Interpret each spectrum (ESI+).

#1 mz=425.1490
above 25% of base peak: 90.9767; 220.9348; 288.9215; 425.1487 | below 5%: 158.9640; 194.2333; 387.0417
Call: Tentative composition C21H26KN2O5+. This ion alone may not settle the call. Much of the strong signal is not assigned to this ion. RT = 262 s

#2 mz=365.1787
above 25% of base peak: 125.0419 [C7H9S+]; 131.0524 [C6H11OS+]; 140.1434; 177.0734 [C11H13S+]; 191.0887 [C12H15S+] | 5-25%: 79.0542 [C6H7+]; 81.0699 [C6H9+]; 87.0263 [C4H7S+]; 93.0700 [C7H9+]; 95.0491 [C6H7O+]; 111.0802 [C7H11O+]; 113.0420 [C6H9S+]; 137.0596 [C8H9O2+]; 139.0753 [C8H11O2+]; 195.0832 [C11H15OS+]; 209.0997 [C12H17OS+]; 329.1593; 365.1837
Call: Tentative composition C20H29O4S+. This ion alone may not settle the call. RT = 273 s

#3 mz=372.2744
above 25% of base peak: 277.1798 [C17H25O3+]; 295.1899 [C17H27O4+] | 5-25%: 85.0286 [C4H5O2+]; 137.0598 [C8H9O2+]; 170.8004; 203.1793 [C15H23+]; 231.1747; 249.1846; 313.2404 | below 5%: 97.9705; 146.1611; 224.0148; 232.9896
Call: Tentative composition C20H38NO5+. RT = 278 s

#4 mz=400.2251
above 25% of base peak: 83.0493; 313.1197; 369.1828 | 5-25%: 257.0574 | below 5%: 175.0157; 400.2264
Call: Precursor loses CH5N to 369.1828. Formula candidates: C20H35NO5P+ (score 0.21, explains 88%). RT = 287 s

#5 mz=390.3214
above 25% of base peak: 83.0856 [C6H11+]; 97.1012 [C7H13+]; 299.2581 [C18H35O3+]; 355.2843 [C21H39O4+] | 5-25%: 81.0701 [C6H9+]; 95.0855 [C7H11+]; 99.0804 [C6H11O+]; 109.1012 [C8H13+]; 111.1170 [C8H15+]; 121.1011 [C9H13+]; 123.1168 [C9H15+]; 135.1170 [C10H15+]; 149.0597 [C9H9O2+]; 149.1330 [C11H17+]; 163.0754 [C10H11O2+]; 245.2265 [C18H29+]; 263.2370 [C18H31O+]; 372.3257
Call: Likely the lipid MG 18:1;O (C21H40O5, [M+NH4]+). RT = 314 s

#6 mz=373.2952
above 25% of base peak: 81.0700 [C6H9+]; 83.0858 [C6H11+]; 95.0856 [C7H11+]; 97.1012 [C7H13+]; 99.0804 [C6H11O+]; 109.1013 [C8H13+]; 299.2576 [C18H35O3+]; 355.2841 [C21H39O4+] | 5-25%: 85.1009 [C6H13+]; 90.9766; 111.1169 [C8H15+]; 123.1166 [C9H15+]; 147.1164 [C11H15+]; 161.1328 [C12H17+]; 175.1480 [C13H19+]; 245.2262 [C18H29+]; 253.2527 [C17H33O+]; 263.2364 [C18H31O+]
Call: Likely formula C21H40O5 ([M+H]+, ion C21H41O5+). RT = 315 s

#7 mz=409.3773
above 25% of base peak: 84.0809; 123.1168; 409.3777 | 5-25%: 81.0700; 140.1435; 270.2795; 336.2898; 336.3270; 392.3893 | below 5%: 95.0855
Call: Fragments with one fitting formula: 140.1435 C9H18N+, 123.1168 C9H15+, 84.0809 C5H10N+, 81.0700 C6H9+. Often a marker: 84.0809 (lysine or pipecolate immonium); isomers are possible. Formula candidates: C25H49N2O2+ (score 0.46, explains 85%). RT = 333 s

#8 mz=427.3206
above 25% of base peak: 427.3213 [C28H43O3+ (precursor)] | 5-25%: 81.0699 [C6H9+]; 83.0856 [C6H11+]; 95.0854 [C7H11+]; 97.1008 [C7H13+]; 107.0855 [C8H11+]; 109.1011 [C8H13+]; 121.1007 [C9H13+]; 123.1167 [C9H15+]; 149.0952 [C10H13O+]; 191.1070 [C12H15O2+]; 201.1269 [C14H17O+]; 301.1791 [C19H25O3+]; 313.2159 [C21H29O2+]; 339.2312 [C23H31O2+]; 398.3463; 409.3092 [C28H41O2+]; 410.3409
Call: Tentative composition C28H43O3+. RT = 341 s

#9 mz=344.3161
above 25% of base peak: 88.0758 [C4H10NO+]; 106.0863 [C4H12NO2+] | 5-25%: 283.2633 [C18H35O2+]; 344.3161 [C20H42NO3+ (precursor)] | below 5%: 116.0704 [C5H10NO2+]; 326.3085
Call: Likely N,N-bis(2-hydroxyethyl)hexadecanamide, CCCCCCCCCCCCCCCC(=O)N(CCO)CCO or a close isomer (C20H41NO3, [M+H]+). Likely class: Fatty Acyls. RT = 348 s.
Ranked candidates for C20H41NO3 [M+H]+: 78% N,N-bis(2-hydroxyethyl)hexadecanamide, CCCCCCCCCCCCCCCC(=O)N(CCO)CCO; 22% other

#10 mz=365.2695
above 25% of base peak: 333.2422 [C21H33O3+] | 5-25%: 81.0702 [C6H9+]; 93.0699 [C7H9+]; 95.0854 [C7H11+]; 97.0648 [C6H9O+]; 101.0961 [C6H13O+]; 107.0856 [C8H11+]; 121.0647 [C8H9O+]; 121.1011 [C9H13+]; 135.1167 [C10H15+]; 163.1117 [C11H15O+]; 165.1273 [C11H17O+]; 167.1431 [C11H19O+]; 195.1382 [C12H19O2+]; 249.1856 [C16H25O2+]; 277.1801 [C17H25O3+]; 315.2318 [C21H31O2+]; 365.2673 [C22H37O4+ (precursor)]
Call: Likely formula C22H36O4 ([M+H]+, ion C22H37O4+). RT = 359 s

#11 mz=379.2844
above 25% of base peak: 347.2580 [C22H35O3+] | 5-25%: 81.0701 [C6H9+]; 93.0697 [C7H9+]; 95.0855 [C7H11+]; 101.0959 [C6H13O+]; 107.0858 [C8H11+]; 121.1010 [C9H13+]; 135.0806 [C9H11O+]; 135.1167 [C10H15+]; 165.0908 [C10H13O2+]; 177.1273 [C12H17O+]; 209.1539 [C13H21O2+]; 379.2840 [C23H39O4+ (precursor)] | below 5%: 147.1164 [C11H15+]; 149.1326 [C11H17+]; 165.1280 [C11H17O+]; 179.1429 [C12H19O+]; 329.2479 [C22H33O2+]
Call: Likely formula C23H38O4 ([M+H]+, ion C23H39O4+). RT = 378 s

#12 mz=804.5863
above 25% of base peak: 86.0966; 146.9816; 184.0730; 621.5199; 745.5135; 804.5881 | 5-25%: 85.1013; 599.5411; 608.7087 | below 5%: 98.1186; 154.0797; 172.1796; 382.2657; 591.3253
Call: Precursor loses C3H9N to 745.5135. Fragments with one fitting formula: 86.0966 C5H12N+, 85.1013 C6H13+. RT = 378 s

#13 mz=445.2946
above 25% of base peak: 149.1325 [C11H17+]; 301.2161 [C20H29O2+] | 5-25%: 81.0700 [C6H9+]; 93.0700 [C7H9+]; 95.0856 [C7H11+]; 107.0855 [C8H11+]; 109.1011 [C8H13+]; 111.1168 [C8H15+]; 121.1012 [C9H13+]; 127.0752 [C7H11O2+]; 135.1168 [C10H15+]; 173.0961 [C12H13O+]; 191.1065 [C12H15O2+]; 205.1950 [C15H25+]; 319.2263 [C20H31O3+] | below 5%: 123.1167 [C9H15+]; 245.1539 [C16H21O2+]; 445.2905 [C27H41O5+ (precursor)]
Call: Likely formula C27H40O5 ([M+H]+, ion C27H41O5+). Likely class: Prenol lipids. RT = 379 s.
Ranked candidates for C27H40O5 [M+H]+: 38% CC(C)CC=CC(C)C1CCC2C(=CC(=O)OC3(C)CCC(O)CC3=O)C(=O)CCC21C; 62% other

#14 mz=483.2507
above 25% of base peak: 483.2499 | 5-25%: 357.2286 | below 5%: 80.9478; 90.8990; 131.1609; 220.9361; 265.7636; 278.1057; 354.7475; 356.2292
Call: Tentative composition C27H40KO5+. This ion alone may not settle the call. RT = 381 s

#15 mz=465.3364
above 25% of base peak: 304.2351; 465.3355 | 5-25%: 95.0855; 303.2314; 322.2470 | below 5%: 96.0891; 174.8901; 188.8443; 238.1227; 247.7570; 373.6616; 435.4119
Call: The ion is C29H46NaO3+. This ion alone may not settle the call. RT = 403 s

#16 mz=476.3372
above 25% of base peak: 315.2320 [C21H31O2+] | 5-25%: 83.0858 [C6H11+]; 95.0857 [C7H11+]; 125.1324 [C9H17+]; 149.1326 [C11H17+]; 191.1068 [C12H15O2+]; 219.2108 [C16H27+]; 245.1536 [C16H21O2+]; 333.2425 [C21H33O3+] | below 5%: 81.0701; 93.0699 [C7H9+]; 107.0855 [C8H11+]; 163.1478 [C12H19+]; 173.0960; 231.1384
Call: Tentatively Chaxine B, CC(C)C(C)C=CC(C)C1CCC2C(=CC(=O)OC3(C)CCC(O)CC3=O)C(=O)CCC21C or a related isomer (C28H42O5, [M+NH4]+). Likely class: Prenol lipids. RT = 407 s.
Ranked candidates for C28H42O5 [M+NH4]+: 41% Chaxine B, CC(C)C(C)C=CC(C)C1CCC2C(=CC(=O)OC3(C)CCC(O)CC3=O)C(=O)CCC21C; 6% CC(C)C(C)C=CC(C)C1CCC2C(=CC(=O)OC3CCC(C)(O)C(=O)C3)C(=O)CCC21C; 53% other

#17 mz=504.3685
above 25% of base peak: 149.1326 [C11H17+]; 315.2319 [C21H31O2+]; 333.2424 [C21H33O3+] | 5-25%: 83.0858 [C6H11+]; 95.0854 [C7H11+]; 191.1065 [C12H15O2+]; 219.2113 [C16H27+]; 245.1546 [C16H21O2+]; 463.3186 | below 5%: 93.0699 [C7H9+]; 107.0858 [C8H11+]; 125.1326 [C9H17+]; 135.1171 [C10H15+]; 147.1168; 163.1485; 231.1384
Call: Likely formula C30H46O5 ([M+NH4]+, ion C30H50NO5+). RT = 407 s

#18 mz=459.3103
above 25% of base peak: 149.1325 [C11H17+]; 315.2319 [C21H31O2+] | 5-25%: 81.0699 [C6H9+]; 83.0856 [C6H11+]; 93.0700 [C7H9+]; 95.0856 [C7H11+]; 107.0856 [C8H11+]; 121.1013 [C9H13+]; 125.1324 [C9H17+]; 135.1171 [C10H15+]; 145.1014 [C11H13+]; 147.1170 [C11H15+]; 163.1481 [C12H19+]; 191.1064 [C12H15O2+]; 219.2106 [C16H27+]; 231.1375 [C15H19O2+]; 245.1542 [C16H21O2+]; 333.2426 [C21H33O3+]
Call: Tentatively Chaxine B, CC(C)C(C)C=CC(C)C1CCC2C(=CC(=O)OC3(C)CCC(O)CC3=O)C(=O)CCC21C or a related isomer (C28H42O5, [M+H]+). Likely class: Prenol lipids. RT = 410 s.
Ranked candidates for C28H42O5 [M+H]+: 41% Chaxine B, CC(C)C(C)C=CC(C)C1CCC2C(=CC(=O)OC3(C)CCC(O)CC3=O)C(=O)CCC21C; 16% CC(C)C(C)C=CC(C)C1CCC2C(=CC(=O)OC3CCC(C)(O)C(=O)C3)C(=O)CCC21C; 43% other

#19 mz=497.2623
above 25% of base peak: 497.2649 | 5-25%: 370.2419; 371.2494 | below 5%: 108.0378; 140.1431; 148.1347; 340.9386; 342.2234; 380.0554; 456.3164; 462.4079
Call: Fragments with one fitting formula: 140.1431 C9H18N+. Formula candidates: C32H34FN2O2+ (score 1.00, explains 56%). If right, neutral C32H33FN2O2, [M+H]+. RT = 411 s

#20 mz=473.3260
above 25% of base peak: 95.0856 [C7H11+]; 329.2476 [C22H33O2+] | 5-25%: 81.0700 [C6H9+]; 83.0857 [C6H11+]; 93.0699 [C7H9+]; 97.1013 [C7H13+]; 107.0856 [C8H11+]; 109.1013 [C8H13+]; 121.1013 [C9H13+]; 123.1170 [C9H15+]; 135.1168 [C10H15+]; 137.1327 [C10H17+]; 145.1013 [C11H13+]; 149.1322 [C11H17+]; 163.1480 [C12H19+]; 177.1635 [C13H21+]; 219.1377 [C14H19O2+]; 231.1381 [C15H19O2+]
Call: Likely formula C29H44O5 ([M+H]+, ion C29H45O5+). Likely class: Prenol lipids. RT = 411 s

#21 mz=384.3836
above 25% of base peak: 100.1121 [C6H14N+]; 311.2941 [C20H39O2+]; 384.3835 [C24H50NO2+ (precursor)] | 5-25%: 118.1228 [C6H16NO+] | below 5%: 75.0919; 85.1013 [C6H13+]; 99.0797 [C6H11O+]; 142.1225 [C8H16NO+]; 282.3157 [C19H40N+]; 292.9513; 356.0811; 366.3732 [C24H48NO+]
Call: Tentatively Diethylaminoethyl stearate, CCCCCCCCCCCCCCCCCC(=O)OCCN(CC)CC or a related isomer (C24H49NO2, [M+H]+). Likely class: Fatty Acyls. RT = 420 s.
Ranked candidates for C24H49NO2 [M+H]+: 51% Diethylaminoethyl stearate, CCCCCCCCCCCCCCCCCC(=O)OCCN(CC)CC; 49% other

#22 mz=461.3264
above 25% of base peak: 95.0855 [C7H11+]; 317.2474 [C21H33O2+] | 5-25%: 81.0700 [C6H9+]; 83.0856 [C6H11+]; 97.1015 [C7H13+]; 109.1011 [C8H13+]; 123.1168 [C9H15+]; 137.1326 [C10H17+]; 151.1480 [C11H19+]; 191.1068 [C12H15O2+]; 221.2260 [C16H29+]; 335.2575 [C21H35O3+] | below 5%: 107.0855 [C8H11+]; 111.1166 [C8H15+]; 145.1017 [C11H13+]; 205.1221; 233.1528; 271.2415 [C20H31+]
Call: Likely formula C28H44O5 ([M+H]+, ion C28H45O5+). RT = 422 s.
Ranked candidates for C28H44O5 [M+H]+: 37% Chaxine D, CC(C)C(C)CCC(C)C1CCC2C(=CC(=O)OC3(C)CCC(O)CC3=O)C(=O)CCC21C; 63% other

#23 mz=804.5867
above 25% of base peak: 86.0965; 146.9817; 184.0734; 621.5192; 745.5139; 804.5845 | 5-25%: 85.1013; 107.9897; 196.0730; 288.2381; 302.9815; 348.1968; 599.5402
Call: Precursor loses C3H9N to 745.5139. Fragments with one fitting formula: 86.0965 C5H12N+, 85.1013 C6H13+. RT = 424 s

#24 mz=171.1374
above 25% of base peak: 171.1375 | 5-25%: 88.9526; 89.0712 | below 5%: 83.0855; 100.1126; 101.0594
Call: Tentative composition C10H19O2+. RT = 425 s

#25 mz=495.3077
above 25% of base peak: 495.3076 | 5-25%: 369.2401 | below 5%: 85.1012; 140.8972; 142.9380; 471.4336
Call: Tentative composition C29H44NaO5+. This ion alone may not settle the call. RT = 432 s

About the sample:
Species: Tunicata
Instrument: 6545 Q-TOF LC/MS
Preparation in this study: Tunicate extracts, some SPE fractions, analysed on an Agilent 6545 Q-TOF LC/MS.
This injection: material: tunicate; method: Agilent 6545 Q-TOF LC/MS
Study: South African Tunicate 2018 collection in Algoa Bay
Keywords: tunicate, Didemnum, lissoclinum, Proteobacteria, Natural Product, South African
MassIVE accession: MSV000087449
